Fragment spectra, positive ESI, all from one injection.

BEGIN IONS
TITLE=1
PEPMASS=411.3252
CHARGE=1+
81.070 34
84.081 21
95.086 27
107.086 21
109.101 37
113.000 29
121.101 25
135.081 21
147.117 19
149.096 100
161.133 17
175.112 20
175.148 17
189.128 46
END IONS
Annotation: Low-mass fragments fit 161.133 C12H17+, 147.117 C11H15+, 121.101 C9H13+, 109.101 C8H13+, 107.086 C8H11+, 95.086 C7H11+, 84.081 C5H10N+, 81.070 C6H9+. No confident formula. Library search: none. Elutes at 5.1 min.

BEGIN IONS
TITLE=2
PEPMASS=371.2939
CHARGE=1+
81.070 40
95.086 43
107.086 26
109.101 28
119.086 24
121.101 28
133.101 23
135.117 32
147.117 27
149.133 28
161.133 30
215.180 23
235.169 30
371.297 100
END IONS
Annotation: Likely Methyl Deoxycholate, COC(=O)CCC(C)C1CCC2C3CCC4CC(O)CCC4(C)C3CC(O)C12C or a close isomer (C25H42O4, [M+H-2H2O]+). Estimated probability 0.82. Elutes at 5.1 min.
Chance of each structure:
  Methyl Deoxycholate, COC(=O)CCC(C)C1CCC2C3CCC4CC(O)CCC4(C)C3CC(O)C12C as [M+H-2H2O]+ 47%
  COC(=O)CCC(C)C1CCC2C3C(O)CC4CC(O)CCC4(C)C3CCC12C as [M+H-2H2O]+ 6%
  COC(=O)CCC(C)C1CCC2C3CCC4C=CCCC4(C)C3CC(O)C12C as [M+H-H2O]+ 5%
  COC(=O)CCC(C)C1CCC2C3CCC4CC(O)CCC4(C)C3C(O)CC12C as [M+H-2H2O]+ 5%
  CC(CCC(=O)O)C1(C)CCC2C3C(O)CC4CC(O)CCC4(C)C3CCC21C as [M+H-2H2O]+ 3%
  something else 34%
Peak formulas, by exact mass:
  371.297 = C25H39O2+ precursor
  235.169 = C15H23O2+
  215.180 = C16H23+
  161.133 = C12H17+
  149.133 = C11H17+
  147.117 = C11H15+
  135.117 = C10H15+
  133.101 = C10H13+
  121.101 = C9H13+
  119.086 = C9H11+
  109.101 = C8H13+
  107.086 = C8H11+
  95.086 = C7H11+
  81.070 = C6H9+

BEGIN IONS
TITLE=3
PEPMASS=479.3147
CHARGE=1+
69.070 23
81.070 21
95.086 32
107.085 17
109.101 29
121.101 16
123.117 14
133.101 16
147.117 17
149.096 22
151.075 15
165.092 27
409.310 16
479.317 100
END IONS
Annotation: Best ion formula, uncertain: C29H44NaO4+. Another ion of the same compound would help confirm this. Estimated probability 0.79. Elutes at 5.1 min.
Peak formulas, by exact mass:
  479.317 = C29H44NaO4+ precursor
  165.092 = C10H13O2+
  151.075 = C9H11O2+
  149.096 = C10H13O+
  147.117 = C11H15+
  133.101 = C10H13+
  123.117 = C9H15+
  121.101 = C9H13+
  109.101 = C8H13+
  107.085 = C8H11+
  95.086 = C7H11+
  81.070 = C6H9+
  69.070 = C5H9+

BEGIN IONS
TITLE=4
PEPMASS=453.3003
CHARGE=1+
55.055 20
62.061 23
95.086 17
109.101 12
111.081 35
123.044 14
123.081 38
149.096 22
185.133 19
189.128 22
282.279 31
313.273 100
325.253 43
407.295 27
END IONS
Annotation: Likely formula C29H40O4 ([M+H]+, ion C29H41O4+). Estimated probability 0.84. Elutes at 5.1 min.
Peak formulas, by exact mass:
  407.295 = C28H39O2+ (CH2O2 lost)
  325.253 = C23H33O+
  189.128 = C13H17O+
  185.133 = C14H17+
  149.096 = C10H13O+
  123.081 = C8H11O+
  123.044 = C7H7O2+
  111.081 = C7H11O+
  109.101 = C8H13+
  95.086 = C7H11+
  55.055 = C4H7+

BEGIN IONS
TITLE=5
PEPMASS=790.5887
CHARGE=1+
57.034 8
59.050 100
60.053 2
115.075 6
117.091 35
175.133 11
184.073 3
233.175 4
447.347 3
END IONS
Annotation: [M+NH4]+ of C39H80O14, probably CC(O)COC(C)COC(C)COC(C)COC(C)COC(C)COC(C)COC(C)COC(C)COC(C)COC(C)COC(C)COC(C)CO. Likely class: Organooxygen compounds. Estimated probability 0.77. Elutes at 5.1 min.
Chance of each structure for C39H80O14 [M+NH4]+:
  CC(O)COC(C)COC(C)COC(C)COC(C)COC(C)COC(C)COC(C)COC(C)COC(C)COC(C)COC(C)COC(C)CO 77%
  something else 23%
Peak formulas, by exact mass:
  175.133 = C9H19O3+
  117.091 = C6H13O2+
  115.075 = C6H11O2+
  59.050 = C3H7O+
  57.034 = C3H5O+

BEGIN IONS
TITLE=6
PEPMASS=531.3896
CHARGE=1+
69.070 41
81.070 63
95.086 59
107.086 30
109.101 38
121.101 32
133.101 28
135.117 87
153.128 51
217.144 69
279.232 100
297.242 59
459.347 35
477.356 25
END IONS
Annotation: Likely formula C29H54O8 ([M+H]+, ion C29H55O8+). Estimated probability 0.70. Elutes at 5.1 min.
Peak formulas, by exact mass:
  477.356 = C29H49O5+ (3 H2O lost)
  459.347 = C29H47O4+ (H8O4 lost)
  297.242 = C18H33O3+
  279.232 = C18H31O2+
  217.144 = C11H21O4+
  153.128 = C10H17O+
  135.117 = C10H15+
  133.101 = C10H13+
  121.101 = C9H13+
  109.101 = C8H13+
  107.086 = C8H11+
  95.086 = C7H11+
  81.070 = C6H9+
  69.070 = C5H9+

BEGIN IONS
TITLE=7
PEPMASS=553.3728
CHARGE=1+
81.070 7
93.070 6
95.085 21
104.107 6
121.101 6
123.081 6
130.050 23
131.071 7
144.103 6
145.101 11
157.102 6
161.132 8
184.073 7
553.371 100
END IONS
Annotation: Low-mass fragments fit 161.132 C12H17+, 157.102 C12H13+, 145.101 C11H13+, 130.050 C5H8NO3+, 104.107 C5H14NO+, 95.085 C7H11+, 93.070 C7H9+, 81.070 C6H9+. No confident formula. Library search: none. Elutes at 5.2 min.

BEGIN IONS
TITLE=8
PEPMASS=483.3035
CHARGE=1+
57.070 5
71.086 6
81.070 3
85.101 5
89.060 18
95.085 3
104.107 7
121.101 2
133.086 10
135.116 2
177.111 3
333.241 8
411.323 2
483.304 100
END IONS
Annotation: Low-mass fragments fit 104.107 C5H14NO+, 89.060 C4H9O2+, 85.101 C6H13+, 81.070 C6H9+, 71.086 C5H11+, 57.070 C4H9+. No confident formula. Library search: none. Elutes at 5.2 min.

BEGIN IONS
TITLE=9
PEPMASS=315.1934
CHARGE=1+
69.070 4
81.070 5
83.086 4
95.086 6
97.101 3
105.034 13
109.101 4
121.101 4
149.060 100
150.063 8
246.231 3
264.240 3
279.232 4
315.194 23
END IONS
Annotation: Likely formula C20H26O3 ([M+H]+, ion C20H27O3+). Estimated probability 0.72. Elutes at 5.2 min.
Chance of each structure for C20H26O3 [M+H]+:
  CC(C)c1ccc2c(c1)C(=O)CC1C(C)(C(=O)O)CCCC21C 25%
  CC(C)c1ccc2c(c1)C(=O)CC1C(C)(OC=O)CCCC21C 12%
  C=C(CO)c1ccc2c(c1)CCC1C(C)(C(=O)O)CCCC21C 7%
  Estradiol acetate, CC(=O)Oc1ccc2c(c1)CCC1C2CCC2(C)C(O)CCC12 5%
  CC(C)c1c(O)ccc2c1C=CC1C(C)(C(=O)O)CCCC21C 3%
  something else 48%
Peak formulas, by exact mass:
  315.194 = C20H27O3+ precursor
  149.060 = C9H9O2+
  109.101 = C8H13+
  105.034 = C7H5O+
  95.086 = C7H11+
  83.086 = C6H11+
  81.070 = C6H9+

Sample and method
Species: Mus musculus
Mass spectrometer: QExactive
Preparation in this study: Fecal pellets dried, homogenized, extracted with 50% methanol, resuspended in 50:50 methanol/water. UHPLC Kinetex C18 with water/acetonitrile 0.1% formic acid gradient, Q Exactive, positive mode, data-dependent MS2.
Sample: strain: DBA/2J; time: 1 week; material: feces
Data set: Mouse Paroxetine administration
